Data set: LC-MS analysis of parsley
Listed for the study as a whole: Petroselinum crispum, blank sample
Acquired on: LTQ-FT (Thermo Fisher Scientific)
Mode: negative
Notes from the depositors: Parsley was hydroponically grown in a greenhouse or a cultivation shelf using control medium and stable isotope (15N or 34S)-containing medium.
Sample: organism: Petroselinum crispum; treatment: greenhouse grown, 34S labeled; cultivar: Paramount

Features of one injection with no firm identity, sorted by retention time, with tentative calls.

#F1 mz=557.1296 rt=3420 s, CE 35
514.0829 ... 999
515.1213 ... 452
Ion formula probably C27H25O13-. This scan alone may not settle the call. Much of the strong signal is not assigned to this ion.

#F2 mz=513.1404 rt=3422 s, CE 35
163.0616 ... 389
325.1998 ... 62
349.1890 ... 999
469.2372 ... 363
Composition C26H25O11-; not identified further. This scan alone may not settle the call. Much of the strong signal is not assigned to this ion.

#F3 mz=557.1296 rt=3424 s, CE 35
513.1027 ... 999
Ion C27H25O13-, likely [M-H]- of C27H26O13; structure open. This scan alone may not settle the call. Confidence 0.70.
Peak formulas, by exact mass: 513.1027 = C25H21O12- (C2H4O lost)

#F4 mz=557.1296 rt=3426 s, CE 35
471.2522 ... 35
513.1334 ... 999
Ion formula probably C27H25O13-. This scan alone may not settle the call.

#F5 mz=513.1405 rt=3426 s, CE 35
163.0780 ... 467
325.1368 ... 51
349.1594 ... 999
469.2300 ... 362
Composition C26H25O11-; not identified further. This scan alone may not settle the call. Much of the strong signal is not assigned to this ion.

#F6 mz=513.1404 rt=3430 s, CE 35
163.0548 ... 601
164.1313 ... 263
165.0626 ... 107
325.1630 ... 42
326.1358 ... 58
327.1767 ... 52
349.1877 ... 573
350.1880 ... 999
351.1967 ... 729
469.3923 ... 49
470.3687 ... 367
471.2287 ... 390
Composition C26H25O11-; not identified further. This scan alone may not settle the call. Much of the strong signal is not assigned to this ion.

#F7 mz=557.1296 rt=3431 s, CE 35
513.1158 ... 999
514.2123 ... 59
Ion formula probably C27H25O13-. This scan alone may not settle the call. Much of the strong signal is not assigned to this ion.

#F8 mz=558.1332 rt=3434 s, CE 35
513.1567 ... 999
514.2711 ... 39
Ion formula probably C27H25O13-. The selected precursor is its M+1 isotope peak.
